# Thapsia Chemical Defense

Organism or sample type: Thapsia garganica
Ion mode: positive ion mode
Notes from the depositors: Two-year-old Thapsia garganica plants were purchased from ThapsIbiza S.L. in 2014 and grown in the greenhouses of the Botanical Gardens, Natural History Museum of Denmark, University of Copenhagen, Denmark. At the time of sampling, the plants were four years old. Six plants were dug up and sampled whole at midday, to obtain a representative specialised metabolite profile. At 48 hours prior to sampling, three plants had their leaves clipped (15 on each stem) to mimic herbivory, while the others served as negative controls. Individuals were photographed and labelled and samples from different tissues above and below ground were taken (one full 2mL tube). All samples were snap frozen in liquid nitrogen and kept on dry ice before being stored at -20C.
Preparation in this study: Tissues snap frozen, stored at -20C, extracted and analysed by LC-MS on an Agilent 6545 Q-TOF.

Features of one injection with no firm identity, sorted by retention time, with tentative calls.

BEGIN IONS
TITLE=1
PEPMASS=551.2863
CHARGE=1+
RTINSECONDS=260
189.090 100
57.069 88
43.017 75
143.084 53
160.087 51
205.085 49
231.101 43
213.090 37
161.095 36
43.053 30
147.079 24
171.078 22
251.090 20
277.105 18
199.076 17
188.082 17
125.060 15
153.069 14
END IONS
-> Ion formula probably C29H43O10+. (p = 0.81).
Assigned peaks: 43.017 C2H3O+; 43.053 C3H7+; 57.069 C4H9+; 125.060 C7H9O2+; 143.084 C11H11+; 153.069 C12H9+; 160.087 C11H12O+•; 161.095 C11H13O+; 188.082 C12H12O2+•; 189.090 C12H13O2+; 199.076 C13H11O2+; 205.085 C12H13O3+; 213.090 C14H13O2+; 231.101 C14H15O3+; 251.090 C13H15O5+; 277.105 C15H17O5+

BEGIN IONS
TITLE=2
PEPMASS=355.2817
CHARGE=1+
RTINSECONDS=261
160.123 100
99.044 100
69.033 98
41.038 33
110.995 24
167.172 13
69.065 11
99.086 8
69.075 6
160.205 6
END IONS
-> Ion formula probably C21H39O4+. This scan alone may not settle the call. (p = 0.80).
Assigned peaks: 41.038 C3H5+; 69.033 C4H5O+; 99.044 C5H7O2+; 160.123 C12H16+•

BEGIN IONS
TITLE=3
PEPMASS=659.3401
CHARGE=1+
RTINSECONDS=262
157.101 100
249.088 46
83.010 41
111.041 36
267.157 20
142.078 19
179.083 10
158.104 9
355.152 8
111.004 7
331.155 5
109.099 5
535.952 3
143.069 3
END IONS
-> By mass alone: 157.101 C12H13+. Tentative formulas, best first: C34H52NaO11+ (score 0.14, explains 80%).

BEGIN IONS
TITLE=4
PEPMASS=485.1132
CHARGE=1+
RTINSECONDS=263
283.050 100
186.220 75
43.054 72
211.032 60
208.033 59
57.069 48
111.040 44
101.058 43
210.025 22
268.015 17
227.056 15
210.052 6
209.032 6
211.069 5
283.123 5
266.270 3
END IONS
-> Ion formula probably C23H21F3N2NaO3S+. Another ion of the same compound would help confirm this. (p = 0.62).
Assigned peaks: 43.054 C3H7+; 57.069 C4H9+; 111.040 C2H8FN2S+; 208.033 C9H6F3NNa+; 227.056 C14H8N2Na+

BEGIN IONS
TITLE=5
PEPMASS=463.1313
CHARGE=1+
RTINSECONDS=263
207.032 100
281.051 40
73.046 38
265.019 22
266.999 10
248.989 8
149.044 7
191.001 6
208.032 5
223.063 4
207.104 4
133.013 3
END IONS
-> Likely siloxane background ion. (p = 0.95)

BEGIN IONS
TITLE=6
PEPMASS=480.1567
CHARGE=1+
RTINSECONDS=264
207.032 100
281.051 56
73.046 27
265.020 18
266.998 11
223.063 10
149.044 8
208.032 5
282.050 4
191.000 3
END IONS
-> Likely siloxane background ion. (p = 0.95)

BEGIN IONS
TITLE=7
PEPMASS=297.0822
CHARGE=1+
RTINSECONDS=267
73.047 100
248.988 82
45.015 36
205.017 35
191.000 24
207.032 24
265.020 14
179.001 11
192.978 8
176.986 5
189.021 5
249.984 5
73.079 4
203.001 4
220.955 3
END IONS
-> Likely siloxane background ion. (p = 0.95)

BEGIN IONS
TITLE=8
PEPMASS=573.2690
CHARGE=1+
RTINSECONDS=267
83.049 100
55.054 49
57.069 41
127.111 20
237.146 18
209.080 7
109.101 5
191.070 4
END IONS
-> Likely Neohelmanthicin B, CC=C(C)C(=O)OC(c1cc(OC)c2c(c1)OCO2)C(C)OC(=O)C(C)(O)C(C)OC(=O)CCCCCCC (C29H42O10, [M+Na]+). (p = 0.77).
Structure candidates for C29H42O10 [M+Na]+, most likely first: Neohelmanthicin B, CC=C(C)C(=O)OC(c1cc(OC)c2c(c1)OCO2)C(C)OC(=O)C(C)(O)C(C)OC(=O)CCCCCCC, p=0.77; none of these, p=0.23
Assigned peaks: 55.054 C4H7+; 57.069 C4H9+; 83.049 C5H7O+ from *C(=O)C(C)=CC; 109.101 C8H13+; 127.111 C8H15O+ from *C(=O)CCCCCCC; 209.080 C11H13O4+; 237.146 C12H22NaO3+

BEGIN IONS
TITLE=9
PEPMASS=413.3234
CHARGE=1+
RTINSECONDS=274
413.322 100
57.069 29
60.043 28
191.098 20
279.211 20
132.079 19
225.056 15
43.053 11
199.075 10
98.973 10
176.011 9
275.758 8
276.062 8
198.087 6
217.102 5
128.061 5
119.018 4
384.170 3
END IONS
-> Ion formula probably C22H46NaO5+. This scan alone may not settle the call.

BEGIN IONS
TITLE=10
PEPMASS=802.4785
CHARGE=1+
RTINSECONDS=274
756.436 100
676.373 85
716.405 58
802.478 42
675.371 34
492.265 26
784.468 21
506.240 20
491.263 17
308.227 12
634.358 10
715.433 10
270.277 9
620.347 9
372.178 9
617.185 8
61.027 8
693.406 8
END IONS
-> Precursor loses H2O to 784.468, C2H6O to 756.436.

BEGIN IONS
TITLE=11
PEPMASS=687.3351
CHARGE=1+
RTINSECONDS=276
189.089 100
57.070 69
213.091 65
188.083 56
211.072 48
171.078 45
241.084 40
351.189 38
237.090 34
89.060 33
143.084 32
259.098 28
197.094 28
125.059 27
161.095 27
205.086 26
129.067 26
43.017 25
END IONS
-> Ion formula probably C35H52NaO12+. This scan alone may not settle the call. (p = 0.80).
Assigned peaks: 57.070 C4H9+; 89.060 C4H9O2+; 125.059 C7H9O2+; 161.095 C11H13O+; 171.078 C10H12NaO+; 188.083 C12H12O2+•; 189.089 C10H14NaO2+; 197.094 C12H14NaO+; 205.086 C12H13O3+; 211.072 C12H12NaO2+; 213.091 C14H13O2+; 259.098 C15H15O4+

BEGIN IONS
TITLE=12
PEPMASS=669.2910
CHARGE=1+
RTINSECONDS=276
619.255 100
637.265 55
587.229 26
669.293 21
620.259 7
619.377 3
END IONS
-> Ion formula probably C37H41N4O8+. (p = 0.64).
Assigned peaks: 587.229 C35H31N4O5+ loss of C2H10O3; 619.255 C36H35N4O6+ loss of CH6O2; 637.265 C36H37N4O7+ loss of CH4O; 669.293 C37H41N4O8+ (precursor)

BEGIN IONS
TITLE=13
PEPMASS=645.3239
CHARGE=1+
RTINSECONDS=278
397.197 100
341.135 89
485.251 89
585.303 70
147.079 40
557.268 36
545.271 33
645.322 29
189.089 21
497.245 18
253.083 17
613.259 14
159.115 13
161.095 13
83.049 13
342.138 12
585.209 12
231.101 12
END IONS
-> Ion formula probably C33H50NaO11+. (p = 0.65).
Assigned peaks: 83.049 C5H7O+; 147.079 C10H11O+; 161.095 C11H13O+; 189.089 C10H14NaO2+; 231.101 C14H15O3+; 253.083 C14H14NaO3+; 341.135 C18H22NaO5+; 557.268 C29H42NaO9+ loss of C4H8O2; 585.303 C31H46NaO9+ loss of C2H4O2; 645.322 C33H50NaO11+ (precursor)

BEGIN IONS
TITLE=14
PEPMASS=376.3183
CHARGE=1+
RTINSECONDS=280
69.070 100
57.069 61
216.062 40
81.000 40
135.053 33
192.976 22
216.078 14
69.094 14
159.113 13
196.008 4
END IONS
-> Ion formula probably C22H43NNaO2+. Another ion of the same compound would help confirm this.

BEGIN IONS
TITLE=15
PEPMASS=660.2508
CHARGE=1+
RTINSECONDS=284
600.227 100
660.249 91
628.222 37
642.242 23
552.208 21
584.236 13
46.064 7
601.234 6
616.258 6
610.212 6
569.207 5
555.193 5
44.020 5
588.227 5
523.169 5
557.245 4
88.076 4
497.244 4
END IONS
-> Precursor loses H2O to 642.242, CH4O to 628.222, C2H4O2 to 600.227. Tentative formulas, best first: C29H42NO16+ (score 0.75, explains 86%). Assuming C29H42NO16+: fragment formulas: 642.242 C29H40NO15+, 628.222 C28H38NO15+, 616.258 C28H42NO14+, 610.212 C28H36NO14+, 600.227 C27H38NO14+, 588.227 C26H38NO14+, 584.236 C27H38NO13+, 569.207 C23H37O16+, 555.193 C22H35O16+, 552.208 C26H34NO12+, 88.076 C4H10NO+.

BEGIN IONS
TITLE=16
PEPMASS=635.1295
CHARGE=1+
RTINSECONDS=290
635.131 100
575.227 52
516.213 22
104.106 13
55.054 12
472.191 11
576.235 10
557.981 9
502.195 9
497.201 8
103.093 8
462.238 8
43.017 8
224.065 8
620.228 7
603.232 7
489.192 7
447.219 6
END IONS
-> By mass alone: 104.106 C5H14NO+, 55.054 C4H7+, 43.017 C2H3O+.

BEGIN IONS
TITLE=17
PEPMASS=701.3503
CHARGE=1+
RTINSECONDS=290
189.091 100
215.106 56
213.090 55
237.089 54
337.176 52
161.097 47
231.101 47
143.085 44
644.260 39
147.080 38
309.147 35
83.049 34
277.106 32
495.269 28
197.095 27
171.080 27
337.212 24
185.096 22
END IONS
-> Ion formula probably C36H54NaO12+. This scan alone may not settle the call. (p = 0.87).
Assigned peaks: 83.049 C5H7O+; 143.085 C11H11+; 147.080 C10H11O+; 171.080 C12H11O+; 185.096 C13H13O+; 189.091 C12H13O2+; 197.095 C14H13O+; 213.090 C14H13O2+; 215.106 C14H15O2+; 231.101 C14H15O3+; 237.089 C14H14NaO2+; 337.176 C20H26NaO3+; 337.212 C21H30NaO2+; 495.269 C28H40NaO6+

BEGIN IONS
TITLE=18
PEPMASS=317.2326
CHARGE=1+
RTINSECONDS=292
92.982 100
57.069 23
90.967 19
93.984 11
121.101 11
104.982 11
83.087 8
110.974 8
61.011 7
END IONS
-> Tentative formulas, best first: C17H33O5+ (score 0.69, explains 50%). If right, neutral C17H32O5, [M+H]+. Assuming C17H33O5+: fragment formulas: 121.101 C9H13+, 104.982 C2HO5+, 92.982 CHO5+, 83.087 C6H11+, 57.069 C4H9+.

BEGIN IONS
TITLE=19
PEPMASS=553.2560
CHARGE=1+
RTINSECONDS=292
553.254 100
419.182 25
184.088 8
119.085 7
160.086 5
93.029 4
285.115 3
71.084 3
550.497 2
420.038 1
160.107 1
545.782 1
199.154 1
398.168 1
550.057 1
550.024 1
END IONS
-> Likely formula C33H38O6 ([M+Na]+, ion C33H38NaO6+). Another ion of the same compound would help confirm this. (p = 0.83).
Assigned peaks: 119.085 C9H11+; 184.088 C13H12O+•; 553.254 C33H38NaO6+ (precursor)

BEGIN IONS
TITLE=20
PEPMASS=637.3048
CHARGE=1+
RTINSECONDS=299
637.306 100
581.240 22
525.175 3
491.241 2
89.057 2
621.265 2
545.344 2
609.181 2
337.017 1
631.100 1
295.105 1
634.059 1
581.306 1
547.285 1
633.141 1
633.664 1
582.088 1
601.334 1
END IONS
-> Precursor loses C4H8 to 581.240. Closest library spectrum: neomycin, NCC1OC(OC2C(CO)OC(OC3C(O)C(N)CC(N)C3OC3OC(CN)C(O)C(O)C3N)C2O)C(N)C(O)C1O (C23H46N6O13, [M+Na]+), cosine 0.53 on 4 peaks; too weak to name it.

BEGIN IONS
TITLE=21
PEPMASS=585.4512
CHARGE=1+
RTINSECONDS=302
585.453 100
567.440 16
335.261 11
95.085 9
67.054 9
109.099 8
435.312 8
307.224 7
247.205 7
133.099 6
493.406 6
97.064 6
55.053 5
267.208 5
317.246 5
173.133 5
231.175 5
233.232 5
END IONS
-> Ion formula probably C37H61O5+.

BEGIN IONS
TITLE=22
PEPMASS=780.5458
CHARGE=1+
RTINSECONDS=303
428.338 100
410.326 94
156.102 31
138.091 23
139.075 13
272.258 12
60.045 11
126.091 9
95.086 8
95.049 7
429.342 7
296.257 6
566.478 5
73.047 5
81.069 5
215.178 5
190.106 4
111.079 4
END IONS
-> Ion formula probably C40H78NO13+. (p = 0.51).
Assigned peaks: 81.069 C6H9+; 95.049 C6H7O+; 95.086 C7H11+; 111.079 C7H11O+; 139.075 C8H11O2+; 156.102 C8H14NO2+; 190.106 C8H16NO4+; 215.178 C16H23+; 272.258 C16H34NO2+; 296.257 C18H34NO2+; 410.326 C24H44NO4+; 428.338 C24H46NO5+; 566.478 C34H64NO5+

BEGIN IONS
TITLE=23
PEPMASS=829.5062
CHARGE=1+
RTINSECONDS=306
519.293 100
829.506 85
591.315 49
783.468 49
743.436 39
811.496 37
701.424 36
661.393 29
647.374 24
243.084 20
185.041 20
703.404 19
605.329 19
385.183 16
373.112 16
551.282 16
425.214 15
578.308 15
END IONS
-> Precursor loses H2O to 811.496, C2H6O to 783.468.

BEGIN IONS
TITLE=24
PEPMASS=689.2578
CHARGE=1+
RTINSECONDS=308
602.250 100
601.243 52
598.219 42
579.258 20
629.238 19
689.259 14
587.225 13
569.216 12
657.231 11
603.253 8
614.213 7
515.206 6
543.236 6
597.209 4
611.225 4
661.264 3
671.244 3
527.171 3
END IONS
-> Precursor loses CH4O to 657.231, C2H4O2 to 629.238. Tentative formulas, best first: C38H41O12+ (score 0.66, explains 96%). If right, neutral C38H40O12, [M+H]+. Assuming C38H41O12+: fragment formulas: 657.231 C37H37O11+, 629.238 C36H37O10+, 611.225 C36H35O9+, 601.243 C35H37O9+, 597.209 C35H33O9+, 587.225 C34H35O9+, 569.216 C34H33O8+, 543.236 C33H35O7+, 515.206 C31H31O7+.

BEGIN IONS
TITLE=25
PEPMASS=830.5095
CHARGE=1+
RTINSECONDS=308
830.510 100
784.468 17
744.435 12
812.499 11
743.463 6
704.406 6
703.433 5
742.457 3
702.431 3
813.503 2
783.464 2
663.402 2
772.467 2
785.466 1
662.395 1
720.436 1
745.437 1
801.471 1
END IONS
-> Precursor loses H2O to 812.499, C2H6O to 784.468.
